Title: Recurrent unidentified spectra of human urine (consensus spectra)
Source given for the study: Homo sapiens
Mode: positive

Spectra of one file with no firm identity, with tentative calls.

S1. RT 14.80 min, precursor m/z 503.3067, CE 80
461.3839;49
433.9509;63
418.7466;55
330.2806;56
319.6631;52
190.0536;122
119.0014;64
103.0539;31
93.1205;34
89.0599;999 (C4H9O2+ (piece *CCOCCO))
87.0441;166 (C4H7O2+)
59.0492;75 (C3H7O+)
56.9650;269
Annotation: [M+H]+ of C22H46O12, probably undecaethylene glycol, OCCOCCOCCOCCOCCOCCOCCOCCOCCOCCOCCO. Likely class: Organooxygen compounds. (p = 0.87).
Structure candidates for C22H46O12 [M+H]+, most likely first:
undecaethylene glycol, OCCOCCOCCOCCOCCOCCOCCOCCOCCOCCOCCO, p=0.87
other, p=0.13

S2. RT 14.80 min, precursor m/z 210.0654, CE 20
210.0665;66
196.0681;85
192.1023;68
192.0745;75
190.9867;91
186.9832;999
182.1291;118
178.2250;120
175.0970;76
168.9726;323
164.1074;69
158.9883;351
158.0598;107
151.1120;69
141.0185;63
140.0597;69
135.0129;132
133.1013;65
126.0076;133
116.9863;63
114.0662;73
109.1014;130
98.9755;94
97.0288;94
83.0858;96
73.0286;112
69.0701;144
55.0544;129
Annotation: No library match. No confident formula. Small ions: 141.0185 C6H5O4+, 114.0662 C4H8N3O+, 73.0286 C3H5O2+, 55.0544 C4H7+.

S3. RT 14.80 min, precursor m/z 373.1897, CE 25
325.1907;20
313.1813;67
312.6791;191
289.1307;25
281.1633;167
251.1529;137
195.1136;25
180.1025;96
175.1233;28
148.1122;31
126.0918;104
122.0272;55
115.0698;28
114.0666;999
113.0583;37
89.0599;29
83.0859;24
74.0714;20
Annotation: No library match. No confident formula. Small ions: 126.0918 C7H12NO+, 114.0666 C4H8N3O+.

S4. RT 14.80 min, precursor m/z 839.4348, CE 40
728.3892;42
664.8565;40
651.6160;40
594.7031;44
465.7007;50
437.1335;44
350.1248;41
322.3468;38
310.3785;42
310.1766;207 (C15H24N3O4+)
307.1934;38
303.1021;91
268.7746;41
213.1239;999
195.1132;149
174.0588;213 (C7H12NO2S+)
146.0636;143 (C6H12NOS+)
145.0545;42 (C4H9N4S+)
129.1027;503 (C6H13N2O+)
126.0552;152 (C6H8NO2+)
116.0707;108 (C5H10NO2+)
104.0532;68 (C4H10NS+)
102.0553;334 (C4H8NO2+)
98.0603;210 (C5H8NO+)
84.0809;147 (C5H10N+)
84.0445;81 (C4H6NO+)
72.0809;119 (C4H10N+)
70.0654;254 (C4H8N+)
Annotation: Likely formula C38H62N8O11S ([M+H]+, ion C38H63N8O11S+). Likely class: Carboxylic acids and derivatives. (p = 0.89).
Structure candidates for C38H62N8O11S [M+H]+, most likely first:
CSCCC(NC(C)=O)C(=O)NC(CCC(=O)O)C(=O)NC(C(=O)NC(CCCCN)C(=O)N1CCCC1C(=O)N1CCCC1C(=O)N1CCCC1C(=O)O)C(C)C (in silico), p=0.17
other, p=0.83

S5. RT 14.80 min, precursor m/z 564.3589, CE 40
544.1959;33
524.4990;36
465.2028;22
261.0899;32
257.0497;38
256.0541;63
213.0232;51
212.0273;82
187.0081;64 (C3H7O9+)
186.0117;63
168.0012;43
161.1791;29
159.0818;58
133.0860;371 (C6H13O3+ (piece *CCOCCOCCO))
131.0488;46 (C9H7O+)
125.9384;33
119.1135;31
116.9716;32
115.0563;256
90.0632;36
89.0599;999 (C4H9O2+ (piece *CCOCCO))
87.0440;87 (C4H7O2+)
62.0602;137
Annotation: [M+NH4]+ of C24H50O13, probably dodecaethylene glycol, OCCOCCOCCOCCOCCOCCOCCOCCOCCOCCOCCOCCO. A better scan would help confirm this. (p = 0.79).
Structure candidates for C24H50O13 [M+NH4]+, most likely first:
dodecaethylene glycol, OCCOCCOCCOCCOCCOCCOCCOCCOCCOCCOCCOCCO, p=0.79
other, p=0.21

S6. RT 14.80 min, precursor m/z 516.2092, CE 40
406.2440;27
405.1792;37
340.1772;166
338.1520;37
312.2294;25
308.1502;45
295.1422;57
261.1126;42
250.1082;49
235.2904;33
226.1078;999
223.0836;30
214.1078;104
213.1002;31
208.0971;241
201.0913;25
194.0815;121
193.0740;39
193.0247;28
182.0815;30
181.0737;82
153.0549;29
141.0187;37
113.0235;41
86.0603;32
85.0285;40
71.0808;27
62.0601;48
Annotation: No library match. Tentative formulas, best first: C23H34NO12+, score 0.25. Neutral losses: C6H8O6 to 340.1772.

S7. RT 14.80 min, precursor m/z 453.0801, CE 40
410.0191;34
403.2941;40
340.7274;29
277.1769;43
277.1418;67
277.1068;50
277.0476;999 (C15H10NaO4+)
272.8131;34
259.1319;40
258.9659;35
243.8319;31
243.0547;40
231.1011;30
189.1009;27
Annotation: Likely formula C21H18O10 ([M+Na]+, ion C21H18NaO10+). A better scan would help confirm this. (p = 0.88)

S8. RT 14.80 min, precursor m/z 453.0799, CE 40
432.5103;36
416.7426;36
277.1416;61
277.0475;999 (C15H10NaO4+)
261.7731;37
259.1317;33
204.8730;32
143.0653;39
108.8674;36
Annotation: Likely formula C21H18O10 ([M+Na]+, ion C21H18NaO10+). A better scan would help confirm this. (p = 0.88)

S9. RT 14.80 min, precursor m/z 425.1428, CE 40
267.0321;57 (C6H12NaO10+)
249.1104;999 (C12H18NaO4+)
248.9030;51
191.8346;32
178.2149;76
169.0941;54
164.8805;48
153.9193;31
151.0748;59 (C9H11O2+)
149.8182;48
127.8873;55
102.0211;53
99.0075;54 (C4H3O3+)
87.9510;50
64.0778;50
52.0205;33
Annotation: Ion formula probably C18H26NaO10+. (p = 0.55)

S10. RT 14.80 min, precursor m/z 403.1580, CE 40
339.1146;25
227.1256;999 (C10H20NaO4+)
223.0769;37
222.0736;31
178.2259;45
136.0585;27
135.0555;57
Annotation: Likely formula C16H28O10 ([M+Na]+, ion C16H28NaO10+). (p = 0.84)

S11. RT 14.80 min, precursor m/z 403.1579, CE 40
403.1578;34 (C16H28NaO10+ precursor)
278.0676;20
227.1254;999 (C10H20NaO4+)
222.0731;23
178.2283;35
136.0588;27
135.0551;39
119.0857;21
Annotation: Likely formula C16H28O10 ([M+Na]+, ion C16H28NaO10+). (p = 0.85)

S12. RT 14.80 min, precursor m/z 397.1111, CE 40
377.7560;39
357.3214;26
337.0236;42
327.8634;37
280.0194;41
252.9650;41
240.0513;43
238.9851;72
221.1157;66 (C11H18NaO3+)
221.0787;999 (C10H14NaO4+)
203.1061;42 (C13H15O2+)
202.0840;55
190.0865;68
178.2251;148
150.8574;40
149.8340;44
131.0491;64 (C9H7O+)
114.0659;41
97.1014;43 (C7H13+)
89.0597;96 (C4H9O2+)
84.0809;62
68.0715;40
66.0999;41
53.0275;43
Annotation: Ion formula probably C16H22NaO10+. (p = 0.68)

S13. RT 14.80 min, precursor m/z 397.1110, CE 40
385.1216;53
281.3100;27
277.7339;51
238.9846;181
221.0785;999 (C10H14NaO4+)
220.2734;42
212.0102;48
198.0235;46
165.1296;33
146.9263;49
135.0804;51 (C9H11O+)
126.0989;51
125.0956;54 (C8H13O+)
104.8786;34
97.1009;56 (C7H13+)
58.9888;49
Annotation: Ion formula probably C16H22NaO10+. (p = 0.82)

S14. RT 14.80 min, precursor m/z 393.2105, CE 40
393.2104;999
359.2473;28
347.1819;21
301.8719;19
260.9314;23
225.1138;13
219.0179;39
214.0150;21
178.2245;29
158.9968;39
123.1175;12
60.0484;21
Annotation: Ion formula probably C16H34NaO9+. Another ion of the same compound would help confirm this.

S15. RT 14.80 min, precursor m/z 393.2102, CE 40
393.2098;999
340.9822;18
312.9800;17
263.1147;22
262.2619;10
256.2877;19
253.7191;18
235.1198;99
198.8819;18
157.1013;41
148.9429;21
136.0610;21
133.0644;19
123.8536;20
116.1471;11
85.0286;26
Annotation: Ion formula probably C16H34NaO9+. Another ion of the same compound would help confirm this.
